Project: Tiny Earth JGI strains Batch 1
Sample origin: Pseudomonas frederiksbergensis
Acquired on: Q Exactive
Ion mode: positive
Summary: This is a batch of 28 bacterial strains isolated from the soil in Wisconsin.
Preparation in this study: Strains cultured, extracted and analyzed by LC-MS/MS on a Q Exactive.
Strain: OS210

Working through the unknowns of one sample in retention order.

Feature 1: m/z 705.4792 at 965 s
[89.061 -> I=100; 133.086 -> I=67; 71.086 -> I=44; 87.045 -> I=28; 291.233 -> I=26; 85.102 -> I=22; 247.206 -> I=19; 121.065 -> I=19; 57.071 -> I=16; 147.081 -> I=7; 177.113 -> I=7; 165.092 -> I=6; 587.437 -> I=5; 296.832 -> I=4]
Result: [M+H]+ of C37H68O12; a weak lead is CCCCCCCCCc1ccc(OCCOCCOCCOCCOCCOCCOCCOCCOCCOCCOCCO)cc1 or something close to it. Likely class: Phenol ethers. (p = 0.52).
Possible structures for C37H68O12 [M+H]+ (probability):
CCCCCCCCCc1ccc(OCCOCCOCCOCCOCCOCCOCCOCCOCCOCCOCCO)cc1 30%
other 70%
Peaks:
291.233 C19H31O2+
247.206 C17H27O+
177.113 C8H17O4+
165.092 C10H13O2+
147.081 C10H11O+
133.086 C6H13O3+
121.065 C8H9O+
89.061 C4H9O2+
87.045 C4H7O2+
85.102 C6H13+
71.086 C5H11+
57.071 C4H9+

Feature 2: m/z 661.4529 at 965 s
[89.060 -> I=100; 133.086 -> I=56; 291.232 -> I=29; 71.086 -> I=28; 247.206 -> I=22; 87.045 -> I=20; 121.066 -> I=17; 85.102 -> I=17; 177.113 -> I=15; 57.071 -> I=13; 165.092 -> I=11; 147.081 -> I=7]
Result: [M+H]+ of C35H64O11; a weak lead is CCCCCCCCCc1ccc(OCCOCCOCCOCCOCCOCCOCCOCCOCCOCCO)cc1 or something close to it. Likely class: Phenol ethers. (p = 0.52).
Possible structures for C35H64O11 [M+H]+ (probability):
CCCCCCCCCc1ccc(OCCOCCOCCOCCOCCOCCOCCOCCOCCOCCO)cc1 33%
CC(C)CC(C)CC(C)c1ccc(OCCOCCOCCOCCOCCOCCOCCOCCOCCOCCO)cc1 8%
CC(C)C(C)CC(C)(C)c1ccc(OCCOCCOCCOCCOCCOCCOCCOCCOCCOCCO)cc1 6%
CCCCCCC(C)(C)c1ccc(OCCOCCOCCOCCOCCOCCOCCOCCOCCOCCO)cc1 4%
CCCCCCCCCc1ccccc1OCCOCCOCCOCCOCCOCCOCCOCCOCCOCCO 3%
other 46%
Peaks:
291.232 C19H31O2+
247.206 C17H27O+
177.113 C8H17O4+
165.092 C10H13O2+
147.081 C10H11O+
133.086 C6H13O3+
121.066 C8H9O+
89.060 C4H9O2+
87.045 C4H7O2+
85.102 C6H13+
71.086 C5H11+
57.071 C4H9+

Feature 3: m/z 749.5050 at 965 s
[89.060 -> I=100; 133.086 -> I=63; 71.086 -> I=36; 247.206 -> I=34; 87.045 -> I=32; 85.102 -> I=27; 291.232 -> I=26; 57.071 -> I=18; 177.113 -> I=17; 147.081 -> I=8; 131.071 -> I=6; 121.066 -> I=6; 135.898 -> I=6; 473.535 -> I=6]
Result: [M+H]+ of C39H72O13; best candidate, uncertain: CCCCCCCCCc1ccc(OCCOCCOCCOCCOCCOCCOCCOCCOCCOCCOCCOCCO)cc1. (p = 0.64).
Possible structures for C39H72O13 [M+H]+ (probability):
CCCCCCCCCc1ccc(OCCOCCOCCOCCOCCOCCOCCOCCOCCOCCOCCOCCO)cc1 64%
other 36%
Peaks:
291.232 C19H31O2+
247.206 C17H27O+
177.113 C8H17O4+
147.081 C10H11O+
133.086 C6H13O3+
131.071 C6H11O3+
121.066 C8H9O+
89.060 C4H9O2+
87.045 C4H7O2+
85.102 C6H13+
71.086 C5H11+
57.071 C4H9+

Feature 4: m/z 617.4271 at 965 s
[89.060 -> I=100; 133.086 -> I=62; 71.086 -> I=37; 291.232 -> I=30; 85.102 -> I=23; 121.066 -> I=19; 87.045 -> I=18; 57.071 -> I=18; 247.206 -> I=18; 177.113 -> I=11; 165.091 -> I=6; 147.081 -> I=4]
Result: Likely Nonoxynol-9, CCCCCCCCCc1ccc(OCCOCCOCCOCCOCCOCCOCCOCCOCCO)cc1 (C33H60O10, [M+H]+). Likely class: Phenol ethers. (p = 0.75).
Possible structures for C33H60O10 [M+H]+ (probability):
Nonoxynol-9, CCCCCCCCCc1ccc(OCCOCCOCCOCCOCCOCCOCCOCCOCCO)cc1 75%
CCC(C)CC(C)(CC)c1ccc(OCCOCCOCCOCCOCCOCCOCCOCCOCCO)cc1 4%
other 21%
Peaks:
291.232 C19H31O2+
247.206 C17H27O+
177.113 C8H17O4+
165.091 C10H13O2+
147.081 C10H11O+
133.086 C6H13O3+
121.066 C8H9O+
89.060 C4H9O2+
87.045 C4H7O2+
85.102 C6H13+
71.086 C5H11+
57.071 C4H9+

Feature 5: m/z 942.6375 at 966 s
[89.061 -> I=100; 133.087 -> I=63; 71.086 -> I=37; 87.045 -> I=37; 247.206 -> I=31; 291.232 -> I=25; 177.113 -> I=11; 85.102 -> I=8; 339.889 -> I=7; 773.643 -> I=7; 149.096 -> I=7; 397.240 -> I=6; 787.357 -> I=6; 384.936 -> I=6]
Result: [M+NH4]+ of C47H88O17; a weak lead is CCCCCCCCCc1ccc(OCCOCCOCCOCCOCCOCCOCCOCCOCCOCCOCCOCCOCCOCCOCCOCCO)cc1 or something close to it. (p = 0.52).
Possible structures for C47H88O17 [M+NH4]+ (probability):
CCCCCCCCCc1ccc(OCCOCCOCCOCCOCCOCCOCCOCCOCCOCCOCCOCCOCCOCCOCCOCCO)cc1 37%
CCCCCCC(C)(C)c1ccc(OCCOCCOCCOCCOCCOCCOCCOCCOCCOCCOCCOCCOCCOCCOCCOCCO)cc1 7%
CCCCCC(C)(CC)c1ccc(OCCOCCOCCOCCOCCOCCOCCOCCOCCOCCOCCOCCOCCOCCOCCOCCO)cc1 6%
CCCC(C)(CC(C)C)c1ccc(OCCOCCOCCOCCOCCOCCOCCOCCOCCOCCOCCOCCOCCOCCOCCOCCO)cc1 6%
other 44%
Peaks:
397.240 C25H33O4+
291.232 C19H31O2+
247.206 C17H27O+
177.113 C8H17O4+
149.096 C10H13O+
133.087 C6H13O3+
89.061 C4H9O2+
87.045 C4H7O2+
85.102 C6H13+
71.086 C5H11+

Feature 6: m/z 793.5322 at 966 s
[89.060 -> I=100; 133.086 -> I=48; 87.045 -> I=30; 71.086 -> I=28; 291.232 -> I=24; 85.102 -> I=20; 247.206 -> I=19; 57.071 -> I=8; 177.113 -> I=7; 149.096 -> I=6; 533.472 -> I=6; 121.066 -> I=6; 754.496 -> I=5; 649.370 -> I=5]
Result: Likely CCCCCCCCCc1ccc(OCCOCCOCCOCCOCCOCCOCCOCCOCCOCCOCCOCCOCCO)cc1 (C41H76O14, [M+H]+). (p = 0.73).
Possible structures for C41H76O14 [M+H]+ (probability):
CCCCCCCCCc1ccc(OCCOCCOCCOCCOCCOCCOCCOCCOCCOCCOCCOCCOCCO)cc1 73%
other 27%
Peaks:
291.232 C19H31O2+
247.206 C17H27O+
177.113 C8H17O4+
149.096 C10H13O+
133.086 C6H13O3+
121.066 C8H9O+
89.060 C4H9O2+
87.045 C4H7O2+
85.102 C6H13+
71.086 C5H11+
57.071 C4H9+

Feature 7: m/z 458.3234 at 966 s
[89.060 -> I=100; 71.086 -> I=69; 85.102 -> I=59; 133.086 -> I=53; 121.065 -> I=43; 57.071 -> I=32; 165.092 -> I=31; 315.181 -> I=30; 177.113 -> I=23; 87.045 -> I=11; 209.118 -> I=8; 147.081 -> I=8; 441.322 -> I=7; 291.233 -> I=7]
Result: Small ions: 165.092 C10H13O2+, 133.086 C6H13O3+, 121.065 C8H9O+, 89.060 C4H9O2+, 85.102 C6H13+. Possible markers: 133.086 (polyethylene glycol unit), 89.060 (polyethylene glycol unit). Formula: undetermined. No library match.

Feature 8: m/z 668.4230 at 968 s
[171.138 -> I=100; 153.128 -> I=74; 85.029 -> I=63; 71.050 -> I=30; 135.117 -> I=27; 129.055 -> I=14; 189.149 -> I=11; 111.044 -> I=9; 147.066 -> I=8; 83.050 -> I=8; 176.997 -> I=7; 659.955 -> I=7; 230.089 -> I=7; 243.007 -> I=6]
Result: [M+NH4]+ of C32H58O13; a weak lead is Rha-Rha-C10-C10, CCCCCCCC(CC(=O)O)OC(=O)CC(CCCCCCC)OC1OC(C)C(O)C(O)C1OC1OC(C)C(O)C(O)C1O or something close to it. (p = 0.52).
Possible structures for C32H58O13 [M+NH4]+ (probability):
Rha-Rha-C10-C10, CCCCCCCC(CC(=O)O)OC(=O)CC(CCCCCCC)OC1OC(C)C(O)C(O)C1OC1OC(C)C(O)C(O)C1O 26%
CCCCCCCC(CC(=O)O)OC(=O)CC(CCCCCCC)OC1OC(C)C(O)C(OC2OC(C)C(O)C(O)C2O)C1O 15%
other 59%
Peaks:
230.089 C6H16NO8+
189.149 C10H21O3+
171.138 C10H19O2+
153.128 C10H17O+
147.066 C6H11O4+
135.117 C10H15+
129.055 C6H9O3+
111.044 C6H7O2+
85.029 C4H5O2+
83.050 C5H7O+
71.050 C4H7O+

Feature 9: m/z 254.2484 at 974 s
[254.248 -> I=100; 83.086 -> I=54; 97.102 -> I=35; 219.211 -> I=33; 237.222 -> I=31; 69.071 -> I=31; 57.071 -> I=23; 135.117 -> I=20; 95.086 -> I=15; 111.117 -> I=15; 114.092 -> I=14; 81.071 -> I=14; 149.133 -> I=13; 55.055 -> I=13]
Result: Likely formula C16H31NO ([M+H]+, ion C16H32NO+). (p = 0.78).
Peaks:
254.248 C16H32NO+ (precursor)
237.222 C16H29O+ (loss of NH3)
219.211 C16H27+ (loss of H2O + NH3)
135.117 C10H15+
114.092 C6H12NO+
111.117 C8H15+
97.102 C7H13+
95.086 C7H11+
83.086 C6H11+
81.071 C6H9+
69.071 C5H9+
57.071 C4H9+
55.055 C4H7+

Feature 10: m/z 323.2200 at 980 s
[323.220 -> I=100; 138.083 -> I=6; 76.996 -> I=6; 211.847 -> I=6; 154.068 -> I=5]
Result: Ion formula probably C17H32NaO4+. This ion alone may not settle the call.

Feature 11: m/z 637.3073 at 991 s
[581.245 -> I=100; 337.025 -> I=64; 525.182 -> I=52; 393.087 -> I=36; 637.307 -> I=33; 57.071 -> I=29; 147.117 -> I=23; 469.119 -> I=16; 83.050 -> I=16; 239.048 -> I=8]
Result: [M+H]+ of C33H50O8P2; best candidate, uncertain: CC(C)(C)c1ccc(OP2(=O)OCC3(CO2)COP(=O)(Oc2ccc(C(C)(C)C)cc2C(C)(C)C)OC3)c(C(C)(C)C)c1. Likely class: Organic phosphoric acids and derivatives. (p = 0.65).
Possible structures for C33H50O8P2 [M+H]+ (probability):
CC(C)(C)c1ccc(OP2(=O)OCC3(CO2)COP(=O)(Oc2ccc(C(C)(C)C)cc2C(C)(C)C)OC3)c(C(C)(C)C)c1 65%
other 35%
Peaks:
637.307 C33H51O8P2+ (precursor)
581.245 C29H43O8P2+ (loss of C4H8)
525.182 C25H35O8P2+
469.119 C21H27O8P2+
393.087 C15H23O8P2+
337.025 C11H15O8P2+
239.048 C11H12O4P+
147.117 C11H15+
83.050 C5H7O+
57.071 C4H9+

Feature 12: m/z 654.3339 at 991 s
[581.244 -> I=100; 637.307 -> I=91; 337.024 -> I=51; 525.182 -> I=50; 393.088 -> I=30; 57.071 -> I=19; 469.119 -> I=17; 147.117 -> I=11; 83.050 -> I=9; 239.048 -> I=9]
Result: [M+NH4]+ of C33H50O8P2; best candidate, uncertain: CC(C)(C)c1ccc(OP2(=O)OCC3(CO2)COP(=O)(Oc2ccc(C(C)(C)C)cc2C(C)(C)C)OC3)c(C(C)(C)C)c1. Likely class: Organic phosphoric acids and derivatives. (p = 0.66).
Possible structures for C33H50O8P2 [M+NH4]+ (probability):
CC(C)(C)c1ccc(OP2(=O)OCC3(CO2)COP(=O)(Oc2ccc(C(C)(C)C)cc2C(C)(C)C)OC3)c(C(C)(C)C)c1 66%
other 34%
Peaks:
637.307 C33H51O8P2+ (loss of NH3)
581.244 C29H43O8P2+ (loss of C4H11N)
525.182 C25H35O8P2+
469.119 C21H27O8P2+
393.088 C15H23O8P2+
337.024 C11H15O8P2+
239.048 C11H12O4P+
147.117 C11H15+
83.050 C5H7O+
57.071 C4H9+

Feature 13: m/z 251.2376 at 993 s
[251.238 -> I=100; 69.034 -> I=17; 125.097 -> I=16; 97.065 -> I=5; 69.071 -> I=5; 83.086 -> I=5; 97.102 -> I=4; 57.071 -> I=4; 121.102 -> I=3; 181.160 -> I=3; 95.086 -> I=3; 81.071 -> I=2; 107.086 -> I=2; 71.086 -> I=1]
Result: Likely formula C17H30O ([M+H]+, ion C17H31O+). (p = 0.74).
Possible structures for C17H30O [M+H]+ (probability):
5,5-dimethyl-3-nonylcyclohex-2-en-1-one, CCCCCCCCCC1=CC(=O)CC(C)(C)C1 45%
other 55%
Peaks:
251.238 C17H31O+ (precursor)
181.160 C12H21O+ (loss of C5H10)
125.097 C8H13O+
121.102 C9H13+
107.086 C8H11+
97.102 C7H13+
97.065 C6H9O+
95.086 C7H11+
83.086 C6H11+
81.071 C6H9+
71.086 C5H11+
69.071 C5H9+
69.034 C4H5O+
57.071 C4H9+

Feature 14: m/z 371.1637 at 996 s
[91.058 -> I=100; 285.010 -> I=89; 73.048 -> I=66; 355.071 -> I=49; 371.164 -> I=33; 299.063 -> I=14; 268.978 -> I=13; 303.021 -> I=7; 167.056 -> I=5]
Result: Reads as siloxane background ion. (p = 0.95)

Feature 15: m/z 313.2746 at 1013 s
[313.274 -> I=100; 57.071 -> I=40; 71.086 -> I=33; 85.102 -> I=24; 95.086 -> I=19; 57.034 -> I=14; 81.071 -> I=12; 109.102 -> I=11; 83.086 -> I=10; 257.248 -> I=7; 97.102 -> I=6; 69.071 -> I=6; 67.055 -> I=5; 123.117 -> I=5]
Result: Likely the lipid MG 16:0 (C19H38O4, [M+H-H2O]+). (p = 0.84).
Peaks:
313.274 C19H37O3+ (precursor)
257.248 C16H33O2+ (loss of C3H4O)
123.117 C9H15+
109.102 C8H13+
97.102 C7H13+
95.086 C7H11+
85.102 C6H13+
83.086 C6H11+
81.071 C6H9+
71.086 C5H11+
69.071 C5H9+
67.055 C5H7+
57.071 C4H9+
57.034 C3H5O+
